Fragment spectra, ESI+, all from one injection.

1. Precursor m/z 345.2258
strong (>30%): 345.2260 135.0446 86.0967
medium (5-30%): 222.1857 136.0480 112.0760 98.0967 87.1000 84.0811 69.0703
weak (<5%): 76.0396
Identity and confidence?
Tentatively Piperolein B, O=C(CCCCCCC=Cc1ccc2c(c1)OCO2)N1CCCCC1 (C21H29NO3, [M+H]+). Likely class: Benzodioxoles. The selected precursor is its M+1 isotope peak. (p = 0.54).

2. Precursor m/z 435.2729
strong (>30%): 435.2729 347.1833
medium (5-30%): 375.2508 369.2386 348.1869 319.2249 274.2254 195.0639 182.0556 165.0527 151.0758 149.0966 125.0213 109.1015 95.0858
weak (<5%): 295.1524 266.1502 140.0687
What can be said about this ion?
Tentative composition C23H40NaO6+. Another ion of the same compound would help confirm this. (p = 0.83).
Assigned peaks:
- m/z 435.2729 precursor
- m/z 375.2508 C21H36NaO4+ loss of C2H4O2
- m/z 347.1833 C18H28NaO5+ loss of C5H12O
- m/z 319.2249 C18H32NaO3+
- m/z 295.1524 C14H24NaO5+
- m/z 195.0639 C8H12NaO4+
- m/z 165.0527 C7H10NaO3+
- m/z 151.0758 C9H11O2+
- m/z 149.0966 C10H13O+
- m/z 125.0213 C4H6NaO3+
- m/z 109.1015 C8H13+
- m/z 95.0858 C7H11+

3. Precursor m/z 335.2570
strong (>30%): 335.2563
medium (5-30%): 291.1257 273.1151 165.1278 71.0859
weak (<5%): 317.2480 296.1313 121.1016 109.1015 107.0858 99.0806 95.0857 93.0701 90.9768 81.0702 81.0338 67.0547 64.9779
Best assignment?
The ion is C19H36NaO3+. Another ion of the same compound would help confirm this. (p = 0.94).
Assigned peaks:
- m/z 335.2563 precursor
- m/z 165.1278 C11H17O+
- m/z 121.1016 C9H13+
- m/z 109.1015 C8H13+
- m/z 107.0858 C8H11+
- m/z 99.0806 C6H11O+
- m/z 95.0857 C7H11+
- m/z 93.0701 C7H9+
- m/z 81.0702 C6H9+
- m/z 81.0338 C5H5O+
- m/z 71.0859 C5H11+
- m/z 67.0547 C5H7+

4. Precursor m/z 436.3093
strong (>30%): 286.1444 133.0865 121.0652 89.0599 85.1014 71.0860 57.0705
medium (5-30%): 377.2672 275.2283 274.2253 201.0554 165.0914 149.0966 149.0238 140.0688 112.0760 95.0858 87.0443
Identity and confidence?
Ranked ion formulas (unconfirmed): C22H46NO5S+ (84% of fragment height). Fragments with one fitting formula: 165.0914 C10H13O2+, 149.0966 C10H13O+, 133.0865 C6H13O3+, 121.0652 C8H9O+, 112.0760 C6H10NO+, 95.0858 C7H11+, 89.0599 C4H9O2+, 87.0443 C4H7O2+, 85.1014 C6H13+, 71.0860 C5H11+, 57.0705 C4H9+. Commonly read as 133.0865 (polyethylene glycol unit), 89.0599 (polyethylene glycol unit), though other structures fit.

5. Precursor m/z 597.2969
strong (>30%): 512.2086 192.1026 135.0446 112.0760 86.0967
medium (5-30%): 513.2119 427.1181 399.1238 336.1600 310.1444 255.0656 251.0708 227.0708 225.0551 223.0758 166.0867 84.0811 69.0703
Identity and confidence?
[M+H]+ of C36H40N2O6; a weak lead is O=C(C1C(C=CC=Cc2ccc3c(c2)OCO3)C(C=Cc2ccc3c(c2)OCO3)C1C(=O)N1CCCCC1)N1CCCCC1 or something close to it. (p = 0.52).
Assigned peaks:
- m/z 512.2086 C31H30NO6+ loss of C5H11N
- m/z 427.1181 C26H19O6+
- m/z 399.1238 C25H19O5+
- m/z 336.1600 C21H22NO3+
- m/z 310.1444 C19H20NO3+
- m/z 255.0656 C15H11O4+
- m/z 251.0708 C16H11O3+
- m/z 227.0708 C14H11O3+
- m/z 225.0551 C14H9O3+
- m/z 223.0758 C15H11O2+
- m/z 192.1026 C11H14NO2+
- m/z 166.0867 C9H12NO2+
- m/z 135.0446 C8H7O2+
- m/z 112.0760 C6H10NO+
- m/z 86.0967 C5H12N+
- m/z 84.0811 C5H10N+
- m/z 69.0703 C5H9+
Candidates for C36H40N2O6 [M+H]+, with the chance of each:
- O=C(C1C(C=CC=Cc2ccc3c(c2)OCO3)C(C=Cc2ccc3c(c2)OCO3)C1C(=O)N1CCCCC1)N1CCCCC1, p=0.19
- O=C(C1C=CC(C=Cc2ccc3c(c2)OCO3)C(C=Cc2ccc3c(c2)OCO3)C1C(=O)N1CCCCC1)N1CCCCC1, p=0.05
- none of these, p=0.76

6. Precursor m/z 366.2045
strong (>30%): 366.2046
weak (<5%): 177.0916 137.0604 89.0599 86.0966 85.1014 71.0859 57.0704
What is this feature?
Tentatively Piperolein B, O=C(CCCCCCC=Cc1ccc2c(c1)OCO2)N1CCCCC1 (C21H29NO3, [M+Na]+). Another ion of the same compound would help confirm this. (p = 0.54).
Assigned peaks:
- m/z 366.2046 precursor
- m/z 177.0916 C11H13O2+
- m/z 137.0604 C8H9O2+
- m/z 86.0966 C5H12N+
- m/z 85.1014 C6H13+
- m/z 71.0859 C5H11+
- m/z 57.0704 C4H9+

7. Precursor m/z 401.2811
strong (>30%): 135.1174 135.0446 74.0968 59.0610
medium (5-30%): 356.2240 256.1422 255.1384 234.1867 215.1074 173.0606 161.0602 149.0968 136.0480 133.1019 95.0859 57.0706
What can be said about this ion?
Likely formula C24H36N2O3 ([M+H]+, ion C24H37N2O3+). (p = 0.82).
Assigned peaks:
- m/z 356.2240 C22H30NO3+ loss of C2H7N
- m/z 255.1384 C17H19O2+
- m/z 234.1867 C15H24NO+
- m/z 215.1074 C14H15O2+
- m/z 173.0606 C11H9O2+
- m/z 161.0602 C10H9O2+
- m/z 149.0968 C10H13O+
- m/z 135.1174 C10H15+
- m/z 135.0446 C8H7O2+
- m/z 133.1019 C10H13+
- m/z 95.0859 C7H11+
- m/z 74.0968 C4H12N+
- m/z 59.0610 C2H7N2+
- m/z 57.0706 C4H9+

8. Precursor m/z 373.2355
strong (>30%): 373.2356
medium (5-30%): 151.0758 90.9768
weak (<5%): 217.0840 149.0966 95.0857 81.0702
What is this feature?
The ion is C21H34NaO4+. Another ion of the same compound would help confirm this.

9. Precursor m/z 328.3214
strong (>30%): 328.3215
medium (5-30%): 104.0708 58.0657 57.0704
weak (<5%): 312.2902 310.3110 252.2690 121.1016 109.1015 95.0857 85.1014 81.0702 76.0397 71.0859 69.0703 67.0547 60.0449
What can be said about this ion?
Likely carboxymethyl-hexadecyl-dimethylazanium, CCCCCCCCCCCCCCCC[N+](C)(C)CC(=O)[O-] or a close isomer (C20H41NO2, [M+H]+). Likely class: Carboxylic acids and derivatives. (p = 0.79).
Assigned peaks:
- m/z 328.3215 precursor
- m/z 312.2902 C19H38NO2+ loss of CH4
- m/z 310.3110 C20H40NO+ loss of H2O
- m/z 252.2690 C17H34N+ loss of C3H8O2
- m/z 121.1016 C9H13+
- m/z 109.1015 C8H13+
- m/z 104.0708 C4H10NO2+
- m/z 95.0857 C7H11+
- m/z 85.1014 C6H13+
- m/z 81.0702 C6H9+
- m/z 76.0397 C2H6NO2+
- m/z 71.0859 C5H11+
- m/z 69.0703 C5H9+
- m/z 67.0547 C5H7+
- m/z 60.0449 C2H6NO+
- m/z 58.0657 C3H8N+
- m/z 57.0704 C4H9+
Candidates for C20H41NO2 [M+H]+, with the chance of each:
- carboxymethyl-hexadecyl-dimethylazanium, CCCCCCCCCCCCCCCC[N+](C)(C)CC(=O)[O-], p=0.79
- none of these, p=0.21

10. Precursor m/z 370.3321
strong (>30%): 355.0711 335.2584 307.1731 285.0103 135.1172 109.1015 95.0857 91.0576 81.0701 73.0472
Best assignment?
Tentative composition C22H44NO3+. Much of the strong signal is not assigned to this ion.

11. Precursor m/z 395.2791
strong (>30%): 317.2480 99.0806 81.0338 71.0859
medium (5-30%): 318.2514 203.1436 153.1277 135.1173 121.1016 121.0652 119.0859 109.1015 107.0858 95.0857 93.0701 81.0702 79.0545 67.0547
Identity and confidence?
Likely formula C23H38O5 ([M+H]+, ion C23H39O5+). Another ion of the same compound would help confirm this. (p = 0.81).
Assigned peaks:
- m/z 317.2480 C21H33O2+ loss of C2H6O3
- m/z 203.1436 C14H19O+
- m/z 153.1277 C10H17O+
- m/z 135.1173 C10H15+
- m/z 121.1016 C9H13+
- m/z 121.0652 C8H9O+
- m/z 119.0859 C9H11+
- m/z 109.1015 C8H13+
- m/z 107.0858 C8H11+
- m/z 99.0806 C6H11O+
- m/z 95.0857 C7H11+
- m/z 93.0701 C7H9+
- m/z 81.0702 C6H9+
- m/z 81.0338 C5H5O+
- m/z 79.0545 C6H7+
- m/z 71.0859 C5H11+
- m/z 67.0547 C5H7+

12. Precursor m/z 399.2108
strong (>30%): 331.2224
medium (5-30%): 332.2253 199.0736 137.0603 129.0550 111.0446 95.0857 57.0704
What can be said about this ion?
Fragments with one fitting formula: 137.0603 C8H9O2+, 129.0550 C6H9O3+, 111.0446 C6H7O2+, 95.0857 C7H11+, 57.0704 C4H9+.

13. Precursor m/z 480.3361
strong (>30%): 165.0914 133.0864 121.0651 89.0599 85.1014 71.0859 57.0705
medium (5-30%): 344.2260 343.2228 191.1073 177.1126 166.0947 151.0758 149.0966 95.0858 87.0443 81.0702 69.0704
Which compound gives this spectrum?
Ranked ion formulas (unconfirmed): C24H50NO6S+ (89% of fragment height). Under C24H50NO6S+: main product ions: 191.1073 C12H15O2+, 165.0914 C10H13O2+, 151.0758 C9H11O2+, 149.0966 C10H13O+, 121.0651 C8H9O+, 95.0858 C7H11+, 87.0443 C4H7O2+, 85.1014 C6H13+, 81.0702 C6H9+, 71.0859 C5H11+, 69.0704 C5H9+, 57.0705 C4H9+.

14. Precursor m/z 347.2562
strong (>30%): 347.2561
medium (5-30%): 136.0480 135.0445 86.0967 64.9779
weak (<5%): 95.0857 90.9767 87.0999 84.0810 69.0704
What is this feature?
Fragments with one fitting formula: 95.0857 C7H11+, 86.0967 C5H12N+, 84.0810 C5H10N+. Commonly read as 86.0967 (leucine or isoleucine immonium), though other structures fit.

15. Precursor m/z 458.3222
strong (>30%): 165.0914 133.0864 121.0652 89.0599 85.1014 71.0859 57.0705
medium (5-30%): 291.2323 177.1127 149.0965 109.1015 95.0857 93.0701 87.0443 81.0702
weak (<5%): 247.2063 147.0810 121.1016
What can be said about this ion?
Fragments with one fitting formula: 149.0965 C10H13O+, 133.0864 C6H13O3+, 121.0652 C8H9O+, 109.1015 C8H13+, 95.0857 C7H11+, 93.0701 C7H9+, 89.0599 C4H9O2+, 87.0443 C4H7O2+, 85.1014 C6H13+, 81.0702 C6H9+, 71.0859 C5H11+, 57.0705 C4H9+. Commonly read as 133.0864 (polyethylene glycol unit), 89.0599 (polyethylene glycol unit), though other structures fit.
